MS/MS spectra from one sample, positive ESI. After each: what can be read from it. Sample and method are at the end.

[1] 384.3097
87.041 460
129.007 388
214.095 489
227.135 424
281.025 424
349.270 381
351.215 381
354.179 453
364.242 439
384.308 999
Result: Ion formula probably C22H42NO4+. A better scan would help confirm this. Some main peaks are unassigned, so the spectrum may be mixed. RT 5.8 min.

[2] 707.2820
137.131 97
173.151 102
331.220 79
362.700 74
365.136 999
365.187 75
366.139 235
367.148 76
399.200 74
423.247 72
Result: Tentatively Di(propylene glycol) dibenzoate, CC(COCC(C)OC(=O)c1ccccc1)OC(=O)c1ccccc1 or a related isomer (C20H22O5, [2M+Na]+). This ion alone may not settle the call. (p = 0.53). RT 6.2 min.
Peak assignments: 423.247 C25H36NaO4+

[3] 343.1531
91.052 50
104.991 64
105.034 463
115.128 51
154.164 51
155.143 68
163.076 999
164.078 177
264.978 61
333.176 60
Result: [M+H]+ of C20H22O5; best candidate, uncertain: Di(propylene glycol) dibenzoate, CC(COCC(C)OC(=O)c1ccccc1)OC(=O)c1ccccc1. A better scan would help confirm this. (p = 0.56). RT 6.1 min.
Peak assignments: 105.034 C7H5O+ | 163.076 C10H11O2+
Structure candidates for C20H22O5 [M+H]+, most likely first: Di(propylene glycol) dibenzoate, CC(COCC(C)OC(=O)c1ccccc1)OC(=O)c1ccccc1 (0.56) | 2-(2-benzoyloxypropoxy)propyl benzoate, CC(COC(=O)c1ccccc1)OCC(C)OC(=O)c1ccccc1 (0.07) | 3-(3-benzoyloxypropoxy)propyl benzoate, O=C(OCCCOCCCOC(=O)c1ccccc1)c1ccccc1 (0.05) | none of these (0.32)

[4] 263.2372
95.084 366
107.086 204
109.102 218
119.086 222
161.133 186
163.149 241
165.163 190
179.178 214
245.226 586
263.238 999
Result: Composition C18H31O+; not identified further. RT 6.3 min.

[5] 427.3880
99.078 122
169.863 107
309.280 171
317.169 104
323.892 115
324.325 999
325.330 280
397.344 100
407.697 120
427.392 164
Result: Tentatively carboxymethyl-dimethyl-[3-(octadecanoylamino)propyl]azanium, CCCCCCCCCCCCCCCCCC(=O)NCCC[N+](C)(C)CC(=O)[O-] or a related isomer (C25H50N2O3, [M+H]+). A better scan would help confirm this. (p = 0.55). RT 6.6 min.
Peak assignments: 309.280 C20H37O2+ | 324.325 C21H42NO+ | 397.344 C23H45N2O3+ | 427.392 C25H51N2O3+ precursor
Structure candidates for C25H50N2O3 [M+H]+, most likely first: carboxymethyl-dimethyl-[3-(octadecanoylamino)propyl]azanium, CCCCCCCCCCCCCCCCCC(=O)NCCC[N+](C)(C)CC(=O)[O-] (0.55) | CC(C)CCCCCCCCCCCCCCC(=O)NCCC[N+](C)(C)CC(=O)[O-] (0.04) | none of these (0.41)

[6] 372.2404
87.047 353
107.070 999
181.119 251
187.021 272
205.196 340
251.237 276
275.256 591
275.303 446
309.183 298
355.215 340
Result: Composition C16H38NO6S+; not identified further. A better scan would help confirm this. RT 6.2 min.

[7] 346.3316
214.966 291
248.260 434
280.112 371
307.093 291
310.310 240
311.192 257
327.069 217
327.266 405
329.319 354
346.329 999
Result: Composition C20H44NO3+; not identified further. A better scan would help confirm this. Some main peaks are unassigned, so the spectrum may be mixed. RT 6.0 min.

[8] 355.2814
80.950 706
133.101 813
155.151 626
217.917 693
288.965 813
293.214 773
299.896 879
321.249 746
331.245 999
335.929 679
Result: Composition C21H39O4+; not identified further. A better scan would help confirm this. Some main peaks are unassigned, so the spectrum may be mixed. RT 5.9 min.

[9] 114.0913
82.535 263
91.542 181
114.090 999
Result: Ion formula probably C6H12NO+. A better scan would help confirm this. RT 6.4 min.

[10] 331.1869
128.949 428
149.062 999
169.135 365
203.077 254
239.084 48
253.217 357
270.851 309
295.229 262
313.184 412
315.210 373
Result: Ion formula probably C18H28NaO4+. This ion alone may not settle the call. Some main peaks are unassigned, so the spectrum may be mixed. RT 6.0 min.

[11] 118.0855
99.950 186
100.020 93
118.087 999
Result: Ion formula probably C5H12NO2+. A better scan would help confirm this. RT 5.9 min.

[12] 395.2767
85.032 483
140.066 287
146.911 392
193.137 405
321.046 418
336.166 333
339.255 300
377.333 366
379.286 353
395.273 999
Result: Ion formula probably C21H40NaO5+. This ion alone may not settle the call. Some main peaks are unassigned, so the spectrum may be mixed. RT 5.9 min.

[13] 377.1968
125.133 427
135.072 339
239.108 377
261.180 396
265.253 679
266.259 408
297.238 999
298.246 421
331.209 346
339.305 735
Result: Ion formula probably C21H29O6+. This ion alone may not settle the call. Some main peaks are unassigned, so the spectrum may be mixed. RT 6.2 min.

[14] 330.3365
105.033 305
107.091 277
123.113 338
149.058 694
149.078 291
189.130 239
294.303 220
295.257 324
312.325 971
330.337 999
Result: Ion formula probably C20H44NO2+. RT 6.4 min.

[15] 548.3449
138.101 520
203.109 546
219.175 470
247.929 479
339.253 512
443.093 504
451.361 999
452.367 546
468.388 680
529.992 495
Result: Ion formula probably C24H54NO10S+. A better scan would help confirm this. RT 6.5 min.

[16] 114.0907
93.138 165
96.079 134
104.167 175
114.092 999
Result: Composition C6H12NO+; not identified further. A better scan would help confirm this. RT 6.0 min.

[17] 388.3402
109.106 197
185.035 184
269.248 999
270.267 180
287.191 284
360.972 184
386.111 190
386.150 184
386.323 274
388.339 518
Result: Ion formula probably C22H46NO4+. A better scan would help confirm this. Some main peaks are unassigned, so the spectrum may be mixed. RT 6.0 min.

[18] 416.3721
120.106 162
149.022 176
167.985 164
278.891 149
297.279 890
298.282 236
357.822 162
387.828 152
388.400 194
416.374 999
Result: Ion formula probably C24H50NO4+. A better scan would help confirm this. RT 6.6 min.

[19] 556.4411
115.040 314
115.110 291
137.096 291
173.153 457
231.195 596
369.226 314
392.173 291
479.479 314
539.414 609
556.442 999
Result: Ion formula probably C28H62NO9+. A better scan would help confirm this. RT 6.5 min.

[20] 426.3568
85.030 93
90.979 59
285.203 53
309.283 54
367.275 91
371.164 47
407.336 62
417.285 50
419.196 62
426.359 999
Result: Ion formula probably C25H48NO4+. A better scan would help confirm this. RT 6.5 min.

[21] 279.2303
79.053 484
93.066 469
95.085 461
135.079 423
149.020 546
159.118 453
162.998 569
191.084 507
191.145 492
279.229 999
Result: Ion formula probably C18H31O2+. A better scan would help confirm this. Some main peaks are unassigned, so the spectrum may be mixed. RT 6.1 min.

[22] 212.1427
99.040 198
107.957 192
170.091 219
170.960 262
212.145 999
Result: Ion formula probably C15H18N+. RT 6.5 min.

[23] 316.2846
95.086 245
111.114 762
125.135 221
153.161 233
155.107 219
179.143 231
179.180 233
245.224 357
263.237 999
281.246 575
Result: Ion formula probably C18H38NO3+. Some main peaks are unassigned, so the spectrum may be mixed. RT 6.3 min.

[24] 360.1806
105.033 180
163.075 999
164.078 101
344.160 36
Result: Composition C20H26NO5+; not identified further. A better scan would help confirm this. (p = 0.91). RT 6.1 min.
Peak assignments: 105.033 C7H5O+ | 163.075 C10H11O2+

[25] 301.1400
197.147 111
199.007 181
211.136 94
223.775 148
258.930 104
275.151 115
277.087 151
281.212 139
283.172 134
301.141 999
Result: Ion formula probably C16H22NaO4+. A better scan would help confirm this. Some main peaks are unassigned, so the spectrum may be mixed. RT 6.5 min.

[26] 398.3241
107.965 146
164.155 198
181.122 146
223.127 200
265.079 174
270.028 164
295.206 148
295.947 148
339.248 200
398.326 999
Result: Ion formula probably C23H44NO4+. A better scan would help confirm this. Some main peaks are unassigned, so the spectrum may be mixed. RT 5.9 min.

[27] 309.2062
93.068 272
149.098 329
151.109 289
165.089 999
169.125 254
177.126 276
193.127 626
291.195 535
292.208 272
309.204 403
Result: Composition C18H29O4+; not identified further. RT 6.0 min.

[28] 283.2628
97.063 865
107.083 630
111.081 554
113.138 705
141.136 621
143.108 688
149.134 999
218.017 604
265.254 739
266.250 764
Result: Composition C18H35O2+; not identified further. Some main peaks are unassigned, so the spectrum may be mixed. RT 6.6 min.

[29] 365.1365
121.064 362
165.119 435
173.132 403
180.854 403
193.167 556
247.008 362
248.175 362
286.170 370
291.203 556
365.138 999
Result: Ion formula probably C20H22NaO5+. This ion alone may not settle the call. Some main peaks are unassigned, so the spectrum may be mixed. RT 6.1 min.

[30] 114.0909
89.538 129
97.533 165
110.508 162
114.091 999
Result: Composition C6H12NO+; not identified further. A better scan would help confirm this. RT 5.8 min.

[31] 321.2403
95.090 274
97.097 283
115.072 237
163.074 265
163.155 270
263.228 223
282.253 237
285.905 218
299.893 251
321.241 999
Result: Composition C18H34NaO3+; not identified further. This ion alone may not settle the call. RT 6.3 min.

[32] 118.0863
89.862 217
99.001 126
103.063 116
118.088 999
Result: Ion formula probably C5H12NO2+. RT 6.6 min.

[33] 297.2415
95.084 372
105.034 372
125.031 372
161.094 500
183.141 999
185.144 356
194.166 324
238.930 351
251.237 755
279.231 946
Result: Ion formula probably C18H33O3+. Some main peaks are unassigned, so the spectrum may be mixed. RT 6.6 min.

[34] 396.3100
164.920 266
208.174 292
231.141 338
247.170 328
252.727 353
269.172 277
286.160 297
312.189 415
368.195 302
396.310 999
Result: Ion formula probably C23H42NO4+. A better scan would help confirm this. Some main peaks are unassigned, so the spectrum may be mixed. RT 5.7 min.

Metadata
Organism or sample type: Homo sapiens
Mass spectrometer: maXis
Method: C18 positive ESI, maXis Q-TOF
Treatment: personal products resumed
Material: skin swab, Armpit
Clinical group: healthy
Time: week 8
Title: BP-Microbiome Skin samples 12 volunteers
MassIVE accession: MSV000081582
